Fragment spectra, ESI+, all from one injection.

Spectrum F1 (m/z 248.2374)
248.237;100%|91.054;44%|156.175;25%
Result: [M]+ of C17H30N; best candidate, uncertain: Benzyl-dimethyl-octylammonium, CCCCCCCC[N+](C)(C)Cc1ccccc1. Likely class: Benzene and substituted derivatives. Eluted at 503 s.
Possible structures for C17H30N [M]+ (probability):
- Benzyl-dimethyl-octylammonium, CCCCCCCC[N+](C)(C)Cc1ccccc1 (0.64)
- other (0.36)
Fragment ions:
- 91.054 C7H7+
- 156.175 C10H22N+ loss of C7H8
- 248.237 C17H30N+ (precursor)

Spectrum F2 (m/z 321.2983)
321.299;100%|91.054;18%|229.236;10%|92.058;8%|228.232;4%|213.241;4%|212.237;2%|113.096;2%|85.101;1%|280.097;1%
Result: Ion formula C21H38NO+; adduct and structure open. Likely class: Benzene and substituted derivatives. The selected precursor is its M+1 isotope peak. Eluted at 504 s.

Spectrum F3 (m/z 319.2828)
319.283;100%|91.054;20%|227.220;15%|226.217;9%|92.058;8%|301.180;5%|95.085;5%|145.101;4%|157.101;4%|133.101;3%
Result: Ion C21H36NO+, likely [M]+ of C21H36NO; structure open. The selected precursor is its M+1 isotope peak. Eluted at 506 s.

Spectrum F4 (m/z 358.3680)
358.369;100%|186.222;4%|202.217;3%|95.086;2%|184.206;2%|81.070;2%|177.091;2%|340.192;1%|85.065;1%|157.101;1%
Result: Best ion formula, uncertain: C22H48NO2+. Eluted at 512 s.
Fragment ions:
- 81.070 C6H9+
- 85.065 C5H9O+
- 95.086 C7H11+
- 184.206 C12H26N+
- 186.222 C12H28N+
- 202.217 C12H28NO+
- 358.369 C22H48NO2+ (precursor)

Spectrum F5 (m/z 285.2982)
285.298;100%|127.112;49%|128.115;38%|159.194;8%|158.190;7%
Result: Ion formula C18H38NO+; adduct and structure open. The selected precursor is its M+1 isotope peak. Eluted at 516 s.

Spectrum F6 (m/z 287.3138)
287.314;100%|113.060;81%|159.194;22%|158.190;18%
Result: Not annotated. Eluted at 517 s.

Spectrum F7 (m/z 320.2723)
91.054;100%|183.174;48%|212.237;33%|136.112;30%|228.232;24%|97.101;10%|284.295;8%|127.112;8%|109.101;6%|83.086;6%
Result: Small ions: 109.101 C8H13+, 97.101 C7H13+, 91.054 C7H7+, 83.086 C6H11+. Eluted at 523 s.

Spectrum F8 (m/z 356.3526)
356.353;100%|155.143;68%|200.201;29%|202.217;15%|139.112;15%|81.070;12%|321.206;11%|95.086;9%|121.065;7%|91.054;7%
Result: Best ion formula, uncertain: C22H46NO2+. Eluted at 524 s.
Fragment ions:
- 81.070 C6H9+
- 91.054 C7H7+
- 95.086 C7H11+
- 139.112 C9H15O+
- 155.143 C10H19O+
- 200.201 C12H26NO+
- 202.217 C12H28NO+
- 356.353 C22H46NO2+ (precursor)

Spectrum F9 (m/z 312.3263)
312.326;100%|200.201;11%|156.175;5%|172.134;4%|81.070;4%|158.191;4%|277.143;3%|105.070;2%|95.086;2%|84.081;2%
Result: Ion C20H42NO+, likely [M+H]+ of C20H41NO; structure open. Eluted at 524 s.
Fragment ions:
- 81.070 C6H9+
- 84.081 C5H10N+
- 95.086 C7H11+
- 156.175 C10H22N+
- 158.191 C10H24N+
- 200.201 C12H26NO+
- 312.326 C20H42NO+ (precursor)

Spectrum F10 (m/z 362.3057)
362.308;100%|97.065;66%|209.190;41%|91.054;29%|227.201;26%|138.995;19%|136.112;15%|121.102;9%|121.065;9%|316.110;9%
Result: Candidate ion formulas, none certain: C23H40NO2+ (86% of fragment height). If right, neutral C23H39NO2, [M+H]+. Under C23H40NO2+: fragments: 227.201 C14H27O2+, 209.190 C14H25O+, 136.112 C9H14N+, 121.102 C9H13+, 121.065 C8H9O+, 97.065 C6H9O+, 91.054 C7H7+. Eluted at 525 s.

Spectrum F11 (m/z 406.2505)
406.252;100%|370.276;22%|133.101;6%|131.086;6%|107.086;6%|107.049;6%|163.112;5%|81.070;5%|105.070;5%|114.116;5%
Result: Small ions: 163.112 C11H15O+, 133.101 C10H13+, 131.086 C10H11+, 107.086 C8H11+, 107.049 C7H7O+, 105.070 C8H9+, 81.070 C6H9+. Eluted at 529 s.

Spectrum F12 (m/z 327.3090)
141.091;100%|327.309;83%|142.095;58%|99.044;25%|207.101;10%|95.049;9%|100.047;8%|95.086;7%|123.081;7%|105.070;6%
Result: Ion formula C20H40NO2+; adduct and structure open. The selected precursor is its M+1 isotope peak. Eluted at 532 s.

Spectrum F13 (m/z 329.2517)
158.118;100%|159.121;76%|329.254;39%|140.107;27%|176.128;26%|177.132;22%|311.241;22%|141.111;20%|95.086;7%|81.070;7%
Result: [M+H]+ of C18H33NO4; probably CC(C)CC1NC(=O)CCCCCCCC(C)OC(=O)CC1O or a near isomer. The selected precursor is its M+1 isotope peak. Eluted at 534 s.

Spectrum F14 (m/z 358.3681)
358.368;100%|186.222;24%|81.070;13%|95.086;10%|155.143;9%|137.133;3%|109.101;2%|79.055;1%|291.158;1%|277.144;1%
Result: Best ion formula, uncertain: C22H48NO2+. Eluted at 543 s.
Fragment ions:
- 79.055 C6H7+
- 81.070 C6H9+
- 95.086 C7H11+
- 109.101 C8H13+
- 137.133 C10H17+
- 155.143 C10H19O+
- 186.222 C12H28N+
- 358.368 C22H48NO2+ (precursor)

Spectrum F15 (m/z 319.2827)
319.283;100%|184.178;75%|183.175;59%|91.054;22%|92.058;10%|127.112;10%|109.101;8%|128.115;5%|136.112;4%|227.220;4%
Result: Best ion formula, uncertain: C21H36NO+. The selected precursor is its M+1 isotope peak. Eluted at 547 s.

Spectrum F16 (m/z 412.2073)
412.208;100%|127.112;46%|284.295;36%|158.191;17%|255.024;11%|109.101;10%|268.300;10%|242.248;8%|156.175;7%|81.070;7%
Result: Small ions: 158.191 C10H24N+, 156.175 C10H22N+, 127.112 C8H15O+, 109.101 C8H13+, 81.070 C6H9+. Eluted at 551 s.

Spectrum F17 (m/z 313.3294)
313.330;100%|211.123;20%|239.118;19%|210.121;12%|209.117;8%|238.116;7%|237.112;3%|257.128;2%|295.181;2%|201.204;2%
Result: No annotation. Eluted at 555 s.

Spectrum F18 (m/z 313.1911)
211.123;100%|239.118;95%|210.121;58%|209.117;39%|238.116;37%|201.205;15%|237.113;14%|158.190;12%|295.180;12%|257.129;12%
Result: Losses from the precursor: H2O to 295.180, C4H8 to 257.129. Small ions: 158.190 C10H24N+. Eluted at 556 s.

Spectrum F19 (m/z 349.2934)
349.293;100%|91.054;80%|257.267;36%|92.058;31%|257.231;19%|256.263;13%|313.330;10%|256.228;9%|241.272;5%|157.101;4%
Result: Ion C22H38NO2+, likely [M]+ of C22H38NO2; structure open. The selected precursor is its M+1 isotope peak. Eluted at 556 s.

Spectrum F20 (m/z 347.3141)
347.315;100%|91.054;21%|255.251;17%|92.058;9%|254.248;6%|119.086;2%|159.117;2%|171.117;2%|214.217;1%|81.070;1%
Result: Ion formula C23H40NO+; adduct and structure open. The selected precursor is its M+1 isotope peak. Eluted at 560 s.

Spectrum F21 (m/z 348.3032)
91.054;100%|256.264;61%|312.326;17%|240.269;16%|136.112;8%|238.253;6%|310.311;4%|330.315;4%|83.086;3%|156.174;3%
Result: Candidate ion formulas, none certain: C20H43ClNO+ (86% of fragment height). Losses from the precursor: HCl to 312.326. Small ions: 136.112 C9H14N+, 91.054 C7H7+. Eluted at 562 s.

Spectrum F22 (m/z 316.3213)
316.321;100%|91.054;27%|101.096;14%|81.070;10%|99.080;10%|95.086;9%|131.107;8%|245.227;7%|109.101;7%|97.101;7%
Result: Best ion formula, uncertain: C19H42NO2+. Eluted at 564 s.
Fragment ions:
- 81.070 C6H9+
- 95.086 C7H11+
- 97.101 C7H13+
- 99.080 C6H11O+
- 101.096 C6H13O+
- 109.101 C8H13+
- 131.107 C7H15O2+
- 316.321 C19H42NO2+ (precursor)

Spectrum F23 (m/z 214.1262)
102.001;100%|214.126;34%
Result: Ion C11H20NOS+, likely [M+H]+ of C11H19NOS; structure open. Eluted at 568 s.
Possible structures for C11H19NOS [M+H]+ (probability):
- Octhilinone, CCCCCCCCn1sccc1=O (0.26)
- other (0.74)
Fragment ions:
- 102.001 C3H4NOS+
- 214.126 C11H20NOS+ (precursor)

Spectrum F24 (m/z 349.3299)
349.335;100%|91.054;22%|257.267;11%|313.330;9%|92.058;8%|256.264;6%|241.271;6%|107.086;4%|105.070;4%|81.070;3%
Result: Ion formula C23H42NO+; adduct and structure open. Likely class: Benzene and substituted derivatives. The selected precursor is its M+1 isotope peak. Eluted at 581 s.

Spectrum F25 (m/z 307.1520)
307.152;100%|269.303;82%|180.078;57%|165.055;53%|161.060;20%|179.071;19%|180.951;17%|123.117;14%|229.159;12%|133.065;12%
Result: Ion C15H24NaO5+, likely [M+Na]+ of C15H24O5; structure open. This scan alone may not settle the call. Eluted at 598 s.
Fragment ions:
- 123.117 C9H15+
- 133.065 C9H9O+
- 161.060 C10H9O2+
- 165.055 C9H9O3+
- 179.071 C10H11O3+
- 180.078 C10H12O3+•
- 307.152 C15H24NaO5+ (precursor)

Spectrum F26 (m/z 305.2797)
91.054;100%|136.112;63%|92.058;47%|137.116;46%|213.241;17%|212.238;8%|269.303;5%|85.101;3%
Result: Best ion formula, uncertain: C18H39ClN+. The selected precursor is its M+1 isotope peak. Eluted at 609 s.

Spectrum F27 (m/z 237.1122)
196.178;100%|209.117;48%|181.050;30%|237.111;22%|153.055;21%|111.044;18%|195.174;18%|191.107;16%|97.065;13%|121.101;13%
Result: Ion formula C13H17O4+; adduct and structure open. Eluted at 628 s.
Fragment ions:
- 97.065 C6H9O+
- 111.044 C6H7O2+
- 121.101 C9H13+
- 153.055 C8H9O3+ loss of C5H8O
- 181.050 C9H9O4+ loss of C4H8
- 191.107 C12H15O2+ loss of CH2O2
- 209.117 C12H17O3+ loss of CO
- 237.111 C13H17O4+ (precursor)

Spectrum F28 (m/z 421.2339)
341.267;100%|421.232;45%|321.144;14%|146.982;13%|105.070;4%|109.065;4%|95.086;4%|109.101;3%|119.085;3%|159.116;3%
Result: Likely Tri(butoxyethyl)phosphate, CCCCOCCOP(=O)(OCCOCCCC)OCCOCCCC (C18H39O7P, [M+Na]+). Likely class: Organic phosphoric acids and derivatives. Eluted at 629 s.
Possible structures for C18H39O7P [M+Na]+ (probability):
- Tri(butoxyethyl)phosphate, CCCCOCCOP(=O)(OCCOCCCC)OCCOCCCC (0.83)
- other (0.17)
Fragment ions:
- 105.070 C8H9+
- 146.982 C2H5NaO4P+
- 321.144 C12H27NaO6P+
- 341.267 C18H38NaO4+ loss of HPO3
- 421.232 C18H39NaO7P+ (precursor)

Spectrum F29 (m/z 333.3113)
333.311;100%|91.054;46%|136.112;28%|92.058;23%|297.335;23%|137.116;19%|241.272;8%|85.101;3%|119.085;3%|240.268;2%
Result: Losses from the precursor: HCl to 297.335. Small ions: 91.054 C7H7+, 85.101 C6H13+. Eluted at 646 s.

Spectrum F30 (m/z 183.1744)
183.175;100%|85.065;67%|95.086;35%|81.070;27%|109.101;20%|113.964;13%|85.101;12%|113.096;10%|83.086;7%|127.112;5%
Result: Ion C12H23O+, likely [M+H]+ of C12H22O; structure open. Eluted at 647 s.
Possible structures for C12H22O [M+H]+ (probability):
- 2-methylundec-2-en-4-one, CCCCCCCC(=O)C=C(C)C (0.18)
- 3-methylundec-2-en-4-one, CC=C(C)C(=O)CCCCCCC (0.04)
- other (0.78)
Fragment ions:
- 81.070 C6H9+
- 83.086 C6H11+
- 85.065 C5H9O+ loss of C7H14
- 85.101 C6H13+ loss of C6H10O
- 95.086 C7H11+ loss of C5H12O
- 109.101 C8H13+ loss of C4H10O
- 113.096 C7H13O+ loss of C5H10
- 127.112 C8H15O+ loss of C4H8
- 183.175 C12H23O+ (precursor)

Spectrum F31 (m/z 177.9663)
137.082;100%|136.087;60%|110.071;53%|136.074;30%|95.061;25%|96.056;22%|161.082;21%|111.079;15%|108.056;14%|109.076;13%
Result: Unassigned. Eluted at 663 s.

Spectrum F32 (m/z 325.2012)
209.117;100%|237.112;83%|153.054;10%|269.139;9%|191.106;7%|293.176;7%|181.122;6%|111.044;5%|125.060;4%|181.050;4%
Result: Ion C18H29O5+, likely [M+H]+ of C18H28O5; structure open. Eluted at 665 s.
Fragment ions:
- 111.044 C6H7O2+
- 125.060 C7H9O2+
- 153.054 C8H9O3+
- 181.050 C9H9O4+
- 181.122 C11H17O2+
- 191.106 C12H15O2+
- 209.117 C12H17O3+
- 237.112 C13H17O4+ loss of C5H12O
- 269.139 C14H21O5+ loss of C4H8
- 293.176 C17H25O4+ loss of CH4O

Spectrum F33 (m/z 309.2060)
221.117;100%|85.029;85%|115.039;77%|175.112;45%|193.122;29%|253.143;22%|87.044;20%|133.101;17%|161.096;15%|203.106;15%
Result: Ion C18H29O4+, likely [M+H]+ of C18H28O4; structure open. Eluted at 665 s.
Fragment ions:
- 85.029 C4H5O2+
- 87.044 C4H7O2+
- 115.039 C5H7O3+
- 133.101 C10H13+
- 161.096 C11H13O+
- 175.112 C12H15O+
- 193.122 C12H17O2+
- 221.117 C13H17O3+ loss of C5H12O
- 253.143 C14H21O4+ loss of C4H8

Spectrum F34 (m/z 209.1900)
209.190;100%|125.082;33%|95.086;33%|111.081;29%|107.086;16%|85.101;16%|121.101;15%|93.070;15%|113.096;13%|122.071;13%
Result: Ion formula C14H25O+; adduct and structure open. Eluted at 667 s.
Fragment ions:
- 85.101 C6H13+
- 93.070 C7H9+
- 95.086 C7H11+
- 107.086 C8H11+
- 111.081 C7H11O+ loss of C7H14
- 113.096 C7H13O+ loss of C7H12
- 121.101 C9H13+ loss of C5H12O
- 209.190 C14H25O+ (precursor)

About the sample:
Source given for the study: environmental samples
Acquired on: Q Exactive
This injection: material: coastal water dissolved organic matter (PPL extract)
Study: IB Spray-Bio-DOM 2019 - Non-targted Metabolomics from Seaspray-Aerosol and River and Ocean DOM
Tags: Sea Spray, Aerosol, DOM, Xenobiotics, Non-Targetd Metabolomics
